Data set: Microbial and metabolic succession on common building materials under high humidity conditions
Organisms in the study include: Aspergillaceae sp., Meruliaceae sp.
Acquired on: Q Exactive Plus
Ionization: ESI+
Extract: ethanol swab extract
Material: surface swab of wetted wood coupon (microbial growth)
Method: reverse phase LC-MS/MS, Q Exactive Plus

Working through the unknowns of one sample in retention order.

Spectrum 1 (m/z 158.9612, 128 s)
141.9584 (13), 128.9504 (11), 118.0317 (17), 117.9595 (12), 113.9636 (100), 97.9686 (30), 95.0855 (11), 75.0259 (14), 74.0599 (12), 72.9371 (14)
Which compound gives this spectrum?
Reads as inorganic or metal-containing ion.

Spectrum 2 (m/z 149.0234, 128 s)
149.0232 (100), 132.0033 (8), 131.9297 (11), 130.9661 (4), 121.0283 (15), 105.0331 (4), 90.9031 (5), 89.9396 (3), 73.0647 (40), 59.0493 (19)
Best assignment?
Best ion formula, uncertain: C8H5O3+. Possibly formed in the source.

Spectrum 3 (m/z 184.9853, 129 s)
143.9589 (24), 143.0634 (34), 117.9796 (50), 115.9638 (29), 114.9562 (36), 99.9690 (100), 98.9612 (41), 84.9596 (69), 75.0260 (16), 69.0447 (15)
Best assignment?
Reads as inorganic or metal-containing ion.

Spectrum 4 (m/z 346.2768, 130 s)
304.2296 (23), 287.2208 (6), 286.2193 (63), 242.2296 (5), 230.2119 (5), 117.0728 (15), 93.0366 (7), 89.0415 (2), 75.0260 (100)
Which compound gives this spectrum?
Losses from the precursor: C3H6 to 304.2296. Formula candidates: C19H40NO2S+ (79% of fragment height). Top candidate: [M+H]+ of C19H39NO2S. If C19H40NO2S+: main product ions: 304.2296 C16H34NO2S+, 286.2193 C16H32NOS+, 230.2119 C13H28NO2+, 117.0728 C6H13S+, 93.0366 C3H9OS+, 75.0260 C3H7S+. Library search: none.

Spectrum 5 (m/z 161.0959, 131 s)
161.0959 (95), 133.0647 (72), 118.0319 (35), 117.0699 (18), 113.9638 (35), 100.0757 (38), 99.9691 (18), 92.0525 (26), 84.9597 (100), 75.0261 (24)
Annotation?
The ion is C11H13O+. This scan alone may not settle the call. Much of the strong signal is not assigned to this ion.

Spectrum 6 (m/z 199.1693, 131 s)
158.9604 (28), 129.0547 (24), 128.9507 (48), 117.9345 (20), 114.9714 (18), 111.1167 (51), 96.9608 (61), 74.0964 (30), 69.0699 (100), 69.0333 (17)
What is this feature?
C12H23O2+; most likely C12H22O2 as [M+H]+. No structure assigned.

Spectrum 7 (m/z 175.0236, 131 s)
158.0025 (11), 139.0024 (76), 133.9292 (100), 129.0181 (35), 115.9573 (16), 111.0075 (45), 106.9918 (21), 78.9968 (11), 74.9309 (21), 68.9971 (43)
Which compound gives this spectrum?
C6H7O6+; most likely C6H6O6 as [M+H]+. No structure assigned.
Annotated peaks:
- 68.9971 = C3HO2+
- 111.0075 = C5H3O3+ (loss of CH2O2 + H2O)
- 129.0181 = C5H5O4+ (loss of CH2O2)
Chance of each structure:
- Citric acid, O=C(O)CC(O)(CC(=O)O)C(=O)O as [M+H-H2O]+: 0.12
- Aconitic acid, O=C(O)C=C(CC(=O)O)C(=O)O as [M+H]+: 0.05
- 3,4-dihydroxyhexa-2,4-dienedioic acid, O=C(O)C=C(O)C(O)=CC(=O)O as [M+H]+: 0.05
- other: 0.78

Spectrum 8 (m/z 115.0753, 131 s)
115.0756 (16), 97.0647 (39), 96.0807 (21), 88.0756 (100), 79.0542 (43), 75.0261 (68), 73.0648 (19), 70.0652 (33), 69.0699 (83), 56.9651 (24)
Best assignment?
Losses from the precursor: H2O to 97.0647, 2 H2O to 79.0542, C2H2O to 73.0648, CH2O2 to 69.0699. Fragments with one fitting formula: 97.0647 C6H9O+, 73.0648 C4H9O+, 70.0652 C4H8N+, 69.0699 C5H9+. Possible markers: 70.0652 (proline immonium). No confident formula. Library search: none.

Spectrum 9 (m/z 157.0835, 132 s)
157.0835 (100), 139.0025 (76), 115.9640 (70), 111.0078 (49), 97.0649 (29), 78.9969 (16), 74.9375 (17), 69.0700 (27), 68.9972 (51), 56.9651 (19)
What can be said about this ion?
Best ion formula, uncertain: C6H14NaO3+. This scan alone may not settle the call. Much of the strong signal is not assigned to this ion.

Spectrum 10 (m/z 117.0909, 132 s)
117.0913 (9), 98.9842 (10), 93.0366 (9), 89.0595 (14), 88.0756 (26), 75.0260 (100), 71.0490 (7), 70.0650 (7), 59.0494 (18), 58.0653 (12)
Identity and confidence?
Best ion formula, uncertain: C6H13O2+. Much of the strong signal is not assigned to this ion.

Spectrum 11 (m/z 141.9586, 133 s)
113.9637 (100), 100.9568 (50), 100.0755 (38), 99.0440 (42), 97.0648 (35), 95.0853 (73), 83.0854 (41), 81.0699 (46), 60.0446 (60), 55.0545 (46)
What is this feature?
Probably not a sample metabolite as such: iron adduct ion, FeC3H4NO2+.

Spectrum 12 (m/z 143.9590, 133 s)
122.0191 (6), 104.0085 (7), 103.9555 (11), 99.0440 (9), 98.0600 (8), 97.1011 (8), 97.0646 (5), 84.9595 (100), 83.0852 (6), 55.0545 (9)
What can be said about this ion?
No confident formula. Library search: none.

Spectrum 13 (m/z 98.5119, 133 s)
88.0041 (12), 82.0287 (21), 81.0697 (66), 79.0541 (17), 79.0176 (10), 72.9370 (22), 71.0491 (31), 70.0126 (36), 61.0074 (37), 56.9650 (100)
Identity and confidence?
No confident formula. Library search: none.

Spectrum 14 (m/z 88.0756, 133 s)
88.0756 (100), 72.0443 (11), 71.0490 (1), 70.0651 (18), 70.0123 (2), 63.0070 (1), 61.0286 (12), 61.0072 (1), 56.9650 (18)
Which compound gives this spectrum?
C4H10NO+; most likely C4H9NO as [M+H]+. No structure assigned.

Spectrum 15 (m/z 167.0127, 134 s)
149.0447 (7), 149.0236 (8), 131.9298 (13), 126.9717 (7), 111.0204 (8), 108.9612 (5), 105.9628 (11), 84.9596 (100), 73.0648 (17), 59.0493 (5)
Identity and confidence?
Fragments with one fitting formula: 59.0493 C3H7O+. No confident formula. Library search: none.
